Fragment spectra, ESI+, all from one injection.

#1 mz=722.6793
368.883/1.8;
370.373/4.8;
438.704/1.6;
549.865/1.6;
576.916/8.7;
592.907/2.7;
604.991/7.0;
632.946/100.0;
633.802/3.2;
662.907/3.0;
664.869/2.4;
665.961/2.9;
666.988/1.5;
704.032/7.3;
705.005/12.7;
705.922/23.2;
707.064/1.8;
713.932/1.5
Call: Ion formula probably C49H88NO2+. tR 74.3 min.

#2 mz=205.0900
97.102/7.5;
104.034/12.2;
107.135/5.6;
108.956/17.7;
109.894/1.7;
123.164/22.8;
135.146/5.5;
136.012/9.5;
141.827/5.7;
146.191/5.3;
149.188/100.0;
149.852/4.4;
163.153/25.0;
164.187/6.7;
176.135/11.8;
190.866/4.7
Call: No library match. No confident formula. By mass alone: 97.102 C7H13+. tR 74.1 min.

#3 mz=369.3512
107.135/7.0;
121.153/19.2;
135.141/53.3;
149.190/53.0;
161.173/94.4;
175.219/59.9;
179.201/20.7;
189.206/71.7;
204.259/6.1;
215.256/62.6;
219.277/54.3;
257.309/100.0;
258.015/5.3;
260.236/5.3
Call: Ion formula C27H45+; adduct and structure open. A better scan would help confirm this. Some main peaks are unassigned, so the spectrum may be mixed. tR 75.0 min.

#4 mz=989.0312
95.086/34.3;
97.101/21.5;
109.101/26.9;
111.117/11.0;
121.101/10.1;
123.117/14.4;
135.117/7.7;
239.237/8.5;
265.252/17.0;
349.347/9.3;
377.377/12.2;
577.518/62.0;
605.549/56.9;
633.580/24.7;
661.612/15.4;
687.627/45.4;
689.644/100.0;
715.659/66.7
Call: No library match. No confident formula. By mass alone: 135.117 C10H15+, 123.117 C9H15+, 121.101 C9H13+, 111.117 C8H15+, 109.101 C8H13+, 97.101 C7H13+, 95.086 C7H11+. tR 73.7 min.

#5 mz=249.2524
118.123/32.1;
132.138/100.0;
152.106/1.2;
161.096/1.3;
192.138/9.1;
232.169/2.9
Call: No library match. No confident formula. By mass alone: 132.138 C7H18NO+, 118.123 C6H16NO+. tR 80.6 min.

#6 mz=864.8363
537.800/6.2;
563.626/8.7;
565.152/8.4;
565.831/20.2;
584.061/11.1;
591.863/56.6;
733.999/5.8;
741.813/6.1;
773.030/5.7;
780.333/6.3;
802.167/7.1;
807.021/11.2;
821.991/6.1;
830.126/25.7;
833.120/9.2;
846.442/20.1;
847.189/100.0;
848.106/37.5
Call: Ion formula probably C55H110NO5+. A better scan would help confirm this. tR 73.2 min.

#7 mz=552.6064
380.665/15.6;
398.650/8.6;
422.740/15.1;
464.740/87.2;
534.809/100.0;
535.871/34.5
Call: Ion formula probably C37H78NO+. tR 72.9 min.

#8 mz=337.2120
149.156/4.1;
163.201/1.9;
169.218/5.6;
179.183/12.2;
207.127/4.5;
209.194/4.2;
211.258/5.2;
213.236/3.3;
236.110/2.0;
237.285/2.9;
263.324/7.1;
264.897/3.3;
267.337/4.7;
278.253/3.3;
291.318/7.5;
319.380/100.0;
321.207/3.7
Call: Ion formula probably C18H29N2O4+. Some main peaks are unassigned, so the spectrum may be mixed. tR 78.8 min.

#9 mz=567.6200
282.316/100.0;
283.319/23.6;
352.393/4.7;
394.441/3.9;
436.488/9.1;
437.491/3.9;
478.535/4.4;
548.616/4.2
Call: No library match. Candidate ion formulas, none certain: C37H79N2O+, score 0.11. tR 73.0 min.

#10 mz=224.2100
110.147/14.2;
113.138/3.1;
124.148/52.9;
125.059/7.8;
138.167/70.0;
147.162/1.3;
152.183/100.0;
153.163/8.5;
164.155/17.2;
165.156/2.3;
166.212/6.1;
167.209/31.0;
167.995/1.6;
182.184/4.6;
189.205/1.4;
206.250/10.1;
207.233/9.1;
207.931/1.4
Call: Ion formula C13H26N3+; adduct and structure open. A better scan would help confirm this. Some main peaks are unassigned, so the spectrum may be mixed. tR 75.3 min.

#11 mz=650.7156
268.300/1.3;
272.295/3.1 <C17H38NO+>;
282.315/55.2 <C19H40N+>;
310.346/7.4 <C21H44N+>;
312.362/4.8 <C21H46N+>;
324.362/1.8;
328.357/9.8 <C21H46NO+>;
338.378/5.6 <C23H48N+>;
352.393/6.2 <C24H50N+>;
356.389/2.3 <C23H50NO+>;
366.409/1.1;
394.441/1.2;
436.487/1.1;
478.534/1.8;
520.581/4.8 <C36H74N+>;
562.628/4.9 <C39H80N+ (loss of C5H12O)>;
632.706/5.3 <C44H90N+ (loss of H2O)>;
650.718/100.0 <C44H92NO+ precursor>
Call: C44H92NO+; most likely C44H91NO as [M+H]+. No structure assigned. tR 74.2 min.

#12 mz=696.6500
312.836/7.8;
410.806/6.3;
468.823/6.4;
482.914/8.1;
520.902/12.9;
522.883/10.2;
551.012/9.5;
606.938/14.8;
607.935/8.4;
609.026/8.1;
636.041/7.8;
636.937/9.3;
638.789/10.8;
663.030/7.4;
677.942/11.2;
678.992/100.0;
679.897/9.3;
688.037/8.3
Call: Ion formula probably C43H86NO5+. A better scan would help confirm this. tR 73.5 min.

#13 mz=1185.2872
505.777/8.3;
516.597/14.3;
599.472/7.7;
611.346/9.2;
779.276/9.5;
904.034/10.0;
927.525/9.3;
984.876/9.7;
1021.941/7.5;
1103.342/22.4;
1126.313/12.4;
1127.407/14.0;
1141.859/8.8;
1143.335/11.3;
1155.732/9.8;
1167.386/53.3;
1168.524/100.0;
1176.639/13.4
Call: Ion formula probably C54H57O30+. tR 79.0 min.

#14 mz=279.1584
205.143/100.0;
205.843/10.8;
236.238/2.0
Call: Ion formula probably C16H23O4+. tR 80.3 min.

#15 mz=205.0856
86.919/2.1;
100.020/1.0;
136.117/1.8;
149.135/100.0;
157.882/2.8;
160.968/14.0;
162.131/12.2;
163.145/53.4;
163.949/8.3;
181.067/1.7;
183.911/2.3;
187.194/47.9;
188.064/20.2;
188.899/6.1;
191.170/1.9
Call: Ion formula probably C12H13O3+. A better scan would help confirm this. Some main peaks are unassigned, so the spectrum may be mixed. tR 76.2 min.

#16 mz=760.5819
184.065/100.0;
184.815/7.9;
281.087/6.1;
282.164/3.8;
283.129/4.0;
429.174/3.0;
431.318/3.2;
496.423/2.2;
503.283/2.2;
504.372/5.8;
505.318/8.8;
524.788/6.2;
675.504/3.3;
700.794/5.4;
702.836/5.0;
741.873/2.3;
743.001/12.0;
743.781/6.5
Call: Ion formula probably C42H83NO8P+. Likely class: Glycerophospholipids. tR 80.9 min.

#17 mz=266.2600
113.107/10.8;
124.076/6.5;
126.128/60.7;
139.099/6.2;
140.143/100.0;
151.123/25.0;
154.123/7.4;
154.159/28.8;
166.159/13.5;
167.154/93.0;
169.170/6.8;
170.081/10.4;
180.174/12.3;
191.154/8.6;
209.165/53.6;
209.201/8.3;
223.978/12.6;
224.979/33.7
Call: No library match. No confident formula. By mass alone: 169.170 C10H21N2+, 167.154 C10H19N2+, 166.159 C11H20N+, 154.159 C10H20N+, 151.123 C9H15N2+, 140.143 C9H18N+, 126.128 C8H16N+, 113.107 C6H13N2+. tR 80.3 min.

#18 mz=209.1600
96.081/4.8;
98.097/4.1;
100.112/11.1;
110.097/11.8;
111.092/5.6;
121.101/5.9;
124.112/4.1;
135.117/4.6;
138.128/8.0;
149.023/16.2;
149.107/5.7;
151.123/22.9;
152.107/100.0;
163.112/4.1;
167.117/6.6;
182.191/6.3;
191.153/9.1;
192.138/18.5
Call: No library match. No confident formula. tR 78.8 min.

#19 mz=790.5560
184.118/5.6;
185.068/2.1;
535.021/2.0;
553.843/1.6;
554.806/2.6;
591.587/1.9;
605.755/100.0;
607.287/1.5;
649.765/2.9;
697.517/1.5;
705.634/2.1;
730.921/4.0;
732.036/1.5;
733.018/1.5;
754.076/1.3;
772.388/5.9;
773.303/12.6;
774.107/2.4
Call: Ion formula C42H81NO10P+; adduct and structure open. A better scan would help confirm this. Some main peaks are unassigned, so the spectrum may be mixed. tR 81.3 min.

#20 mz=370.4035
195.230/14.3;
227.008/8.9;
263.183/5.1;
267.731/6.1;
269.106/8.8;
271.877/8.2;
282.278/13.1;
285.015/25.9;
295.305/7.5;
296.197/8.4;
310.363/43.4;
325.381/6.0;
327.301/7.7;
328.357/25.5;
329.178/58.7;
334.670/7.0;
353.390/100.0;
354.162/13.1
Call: Ion formula probably C24H52NO+. Some main peaks are unassigned, so the spectrum may be mixed. tR 78.2 min.

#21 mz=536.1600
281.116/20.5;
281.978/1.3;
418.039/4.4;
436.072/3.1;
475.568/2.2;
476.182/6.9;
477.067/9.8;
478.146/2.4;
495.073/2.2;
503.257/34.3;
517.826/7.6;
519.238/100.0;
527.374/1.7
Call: Likely siloxane background ion. A better scan would help confirm this. tR 78.5 min.

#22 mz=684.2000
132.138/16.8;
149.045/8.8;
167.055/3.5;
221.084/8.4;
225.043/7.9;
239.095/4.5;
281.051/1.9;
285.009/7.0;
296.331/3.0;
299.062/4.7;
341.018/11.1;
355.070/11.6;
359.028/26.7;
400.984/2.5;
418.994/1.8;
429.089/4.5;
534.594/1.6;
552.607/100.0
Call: Likely siloxane background ion. tR 80.1 min.

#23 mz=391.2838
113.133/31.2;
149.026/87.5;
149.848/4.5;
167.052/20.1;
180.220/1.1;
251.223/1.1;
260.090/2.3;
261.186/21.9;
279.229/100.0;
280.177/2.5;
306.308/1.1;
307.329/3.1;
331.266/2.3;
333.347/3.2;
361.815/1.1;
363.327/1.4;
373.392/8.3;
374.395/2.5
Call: Ion formula C24H39O4+; adduct and structure open. tR 76.2 min.

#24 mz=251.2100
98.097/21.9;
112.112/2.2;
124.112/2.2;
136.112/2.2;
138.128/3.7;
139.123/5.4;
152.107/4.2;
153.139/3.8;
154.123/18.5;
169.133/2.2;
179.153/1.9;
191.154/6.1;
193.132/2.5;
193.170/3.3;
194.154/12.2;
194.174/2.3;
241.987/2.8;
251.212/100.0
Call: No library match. Candidate ion formulas, none certain: C15H27N2O+, score 0.74. The first would be C15H26N2O as [M+H]+. If C15H27N2O+: fragment formulas: 194.154 C12H20NO+, 193.170 C12H21N2+, 191.154 C12H19N2+, 169.133 C9H17N2O+, 154.123 C9H16NO+, 153.139 C9H17N2+, 152.107 C9H14NO+, 139.123 C8H15N2+, 138.128 C9H16N+, 136.112 C9H14N+, 124.112 C8H14N+, 112.112 C7H14N+, 98.097 C6H12N+. tR 78.5 min.

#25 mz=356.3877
156.809/2.5;
193.223/3.6;
217.778/3.3;
227.282/3.1;
228.058/2.7;
229.237/2.6;
242.244/3.1;
265.277/7.9;
267.234/6.8;
282.329/10.1;
296.320/24.5;
298.312/6.8 <C19H40NO+ (loss of C4H10)>;
299.346/3.1;
312.322/4.7;
313.704/3.3;
339.386/100.0;
340.199/6.6;
341.776/8.4
Call: Ion formula probably C23H50NO+. tR 75.0 min.

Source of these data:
Organism or sample type: Homo sapiens
Acquired on: LTQ Orbitrap Velos
Preparation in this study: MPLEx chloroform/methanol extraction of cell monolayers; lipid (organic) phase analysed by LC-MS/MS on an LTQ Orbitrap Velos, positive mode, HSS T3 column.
Time: 36 h
Method: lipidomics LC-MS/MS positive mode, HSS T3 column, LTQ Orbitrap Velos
Treatment: icMERS-CoV infection
Material: primary human airway epithelial cells
Study: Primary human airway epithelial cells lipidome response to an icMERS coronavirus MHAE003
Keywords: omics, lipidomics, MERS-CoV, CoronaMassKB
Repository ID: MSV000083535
